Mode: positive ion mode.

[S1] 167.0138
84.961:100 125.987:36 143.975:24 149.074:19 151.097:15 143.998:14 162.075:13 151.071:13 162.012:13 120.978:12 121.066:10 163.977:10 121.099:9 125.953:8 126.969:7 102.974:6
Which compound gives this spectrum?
Reads as inorganic or metal-containing ion. This scan alone may not settle the call. tR 187 s.

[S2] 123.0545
123.055:100[precursor] 79.019:8[C5H3O+ (CH4N2 lost)] 111.039:3
Annotation?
C6H7N2O+; most likely C6H6N2O as [M+H]+. No structure assigned. This scan alone may not settle the call. tR 194 s.
Ranked candidates for C6H6N2O [M+H]+: Nicotinamide, NC(=O)c1cccnc1, p=0.39 | Isonicotinamide, NC(=O)c1ccncc1, p=0.10 | 4H-pyrrolo[1,2-e][1,2,5]oxadiazine, C1=NOc2cccn2C1, p=0.05 | something else, p=0.46

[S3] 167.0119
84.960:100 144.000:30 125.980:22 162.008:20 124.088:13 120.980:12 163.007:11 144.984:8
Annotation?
Probably not a sample metabolite as such: calcium adduct ion, CaC5H7N2O2+. tR 215 s.

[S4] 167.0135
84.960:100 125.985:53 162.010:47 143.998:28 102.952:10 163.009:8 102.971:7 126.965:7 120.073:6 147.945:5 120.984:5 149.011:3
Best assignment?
Reads as inorganic or metal-containing ion. tR 406 s.

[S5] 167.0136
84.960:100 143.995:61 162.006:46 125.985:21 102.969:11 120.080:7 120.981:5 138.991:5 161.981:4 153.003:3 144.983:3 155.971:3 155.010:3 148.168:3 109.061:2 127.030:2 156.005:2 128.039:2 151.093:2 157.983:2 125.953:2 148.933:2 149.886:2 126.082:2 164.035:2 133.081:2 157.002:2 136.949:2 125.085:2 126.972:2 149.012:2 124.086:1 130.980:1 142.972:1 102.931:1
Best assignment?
Probably not a sample metabolite as such: manganese adduct ion, MnC6H10NO+. tR 476 s.

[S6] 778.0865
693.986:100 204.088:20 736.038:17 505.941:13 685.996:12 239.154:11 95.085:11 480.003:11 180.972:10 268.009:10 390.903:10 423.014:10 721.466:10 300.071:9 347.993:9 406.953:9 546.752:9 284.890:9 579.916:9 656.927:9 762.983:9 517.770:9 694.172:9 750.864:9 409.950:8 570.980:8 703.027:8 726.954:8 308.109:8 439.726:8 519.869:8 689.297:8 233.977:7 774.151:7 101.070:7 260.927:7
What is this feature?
Mass differences fit C3H6 to 736.038. No formula scored well. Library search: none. tR 485 s.

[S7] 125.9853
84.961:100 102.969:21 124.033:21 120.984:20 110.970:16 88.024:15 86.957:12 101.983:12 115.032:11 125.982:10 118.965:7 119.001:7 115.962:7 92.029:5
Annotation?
Reads as inorganic or metal-containing ion. tR 495 s.

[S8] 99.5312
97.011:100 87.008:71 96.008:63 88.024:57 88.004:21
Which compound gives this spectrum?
No formula scored well. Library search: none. tR 508 s.

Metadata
Instrument: maXis
Study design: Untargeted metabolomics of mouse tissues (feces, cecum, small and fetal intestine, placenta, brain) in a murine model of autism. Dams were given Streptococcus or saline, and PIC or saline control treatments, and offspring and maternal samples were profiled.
Run type: blank
Dataset: CalTech murine model autism study
Tags: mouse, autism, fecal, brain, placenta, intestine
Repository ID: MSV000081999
